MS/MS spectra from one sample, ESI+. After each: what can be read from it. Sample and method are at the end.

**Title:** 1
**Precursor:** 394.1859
(378.164 0.139)
(377.160 0.576) <C20H25O7+ (loss of NH3)>
(360.146 0.077) <C19H22NO6+ (loss of CH6O)>
(359.149 0.584) <C20H23O6+ (loss of H2O + NH3)>
(276.094 0.154)
(275.092 0.915) <C15H15O5+>
(258.085 0.149)
(257.081 1.000)
(245.082 0.049) <C14H13O4+>
(233.080 0.044) <C13H13O4+>
(229.086 0.061) <C14H13O3+>
(217.046 0.056)
(214.062 0.052)
(205.050 0.171) <C11H9O4+>
ID: C20H28NO7+; most likely C20H24O7 as [M+NH4]+. No structure assigned. Likely class: Coumarins and derivatives. Observed at 6.4 min.
Chance of each structure for C20H24O7 [M+NH4]+: 6% Grandmarin isovalerate, COc1cc2c(c3oc(=O)ccc13)C(O)C(OC(=O)CC(C)C)C(C)(C)O2; 4% COc1ccc2ccc(=O)oc2c1C1OC1C(C)(O)COC(=O)CC(C)C; 90% other

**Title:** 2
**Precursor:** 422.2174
(422.215 0.563) <C22H32NO7+ precursor>
(395.163 0.081)
(378.160 0.234)
(377.160 0.911) <C20H25O7+ (loss of C2H7N)>
(360.163 0.180)
(359.151 0.641) <C20H23O6+ (loss of C2H9NO)>
(319.207 0.070)
(276.101 0.151)
(275.093 0.321) <C15H15O5+>
(264.125 0.070) <C14H18NO4+>
(257.083 1.000)
(214.061 0.074)
(205.052 0.214)
(161.131 0.072) <C12H17+>
ID: Ion formula probably C22H32NO7+. A better scan would help confirm this. Observed at 6.4 min.

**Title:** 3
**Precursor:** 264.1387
(264.139 0.373) <C18H18NO+ precursor>
(247.076 0.036)
(246.119 0.089)
(245.120 0.038)
(211.075 0.055)
(190.057 0.180)
(189.054 0.412)
(178.042 0.034)
(152.014 0.037)
(132.052 0.158)
(131.048 1.000) <C9H7O+>
(103.056 0.036)
(95.053 0.038)
(88.945 0.035)
ID: Ion formula probably C18H18NO+. Observed at 6.3 min.

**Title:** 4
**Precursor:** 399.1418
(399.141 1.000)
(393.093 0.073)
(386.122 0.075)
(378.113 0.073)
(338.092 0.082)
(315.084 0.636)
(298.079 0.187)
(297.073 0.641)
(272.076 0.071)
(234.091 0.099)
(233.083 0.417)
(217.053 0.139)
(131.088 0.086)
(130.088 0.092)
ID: Ion formula probably C20H24NaO7+. Observed at 6.4 min.

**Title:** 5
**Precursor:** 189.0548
(189.056 1.000) <C11H9O3+ precursor>
(187.074 0.053)
(187.053 0.049)
(175.064 0.060)
(171.079 0.069)
(161.058 0.033)
(160.049 0.073)
(131.048 0.456) <C9H7O+ (loss of C2H2O2)>
(131.026 0.055)
ID: Ion formula probably C11H9O3+. Observed at 6.4 min.
Chance of each structure for C11H8O3 [M+H]+: 10% 2-(1,3-benzodioxol-5-yl)-3-methylcycloprop-2-en-1-one, Cc1c(-c2ccc3c(c2)OCO3)c1=O; 4% 2H-furo[2,3-h]chromen-2-ol, OC1C=Cc2ccc3occc3c2O1; 3% 5H-benzo[f][1,3]benzodioxol-6-one, O=C1C=Cc2cc3c(cc2C1)OCO3; 83% other

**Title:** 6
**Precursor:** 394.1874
(276.094 0.049)
(275.092 0.575) <C15H15O5+>
(234.086 0.165)
(233.081 1.000) <C13H13O4+>
(218.059 0.029)
(217.051 0.076) <C12H9O4+>
(205.051 0.144) <C11H9O4+>
(189.056 0.024)
(177.057 0.024)
(130.084 0.024)
ID: C20H28NO7+; most likely C20H24O7 as [M+NH4]+. No structure assigned. A better scan would help confirm this. Observed at 6.4 min.

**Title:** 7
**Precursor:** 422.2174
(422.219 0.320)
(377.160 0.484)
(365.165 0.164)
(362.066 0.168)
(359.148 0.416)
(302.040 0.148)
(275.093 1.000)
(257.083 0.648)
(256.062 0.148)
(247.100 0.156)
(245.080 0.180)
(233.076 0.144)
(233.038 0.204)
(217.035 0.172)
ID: Ion formula probably C22H32NO7+. Observed at 6.4 min.

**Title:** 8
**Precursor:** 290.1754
(288.081 0.079)
(280.815 0.085)
(280.231 0.058)
(278.122 0.079)
(269.080 0.096)
(246.121 0.192)
(245.116 1.000) <C15H17O3+ (loss of C2H7N)>
(245.017 0.060)
(229.091 0.173)
(209.112 0.062)
(190.055 0.156)
(189.054 0.800) <C11H9O3+>
(175.043 0.056)
(131.049 0.194) <C9H7O+>
ID: Ion formula probably C17H24NO3+. Observed at 6.3 min.

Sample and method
Organism: Citrus sinensis
MS platform: maXis 4G
Preparation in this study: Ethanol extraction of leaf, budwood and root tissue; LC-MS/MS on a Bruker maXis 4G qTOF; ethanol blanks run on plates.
Setting: orchard grove
Health: Sick
Strain: Hamlin scion
Disease rating: 3
Genotype: rootstock Swingle
Material: Roots
Extract: ethanol
Study: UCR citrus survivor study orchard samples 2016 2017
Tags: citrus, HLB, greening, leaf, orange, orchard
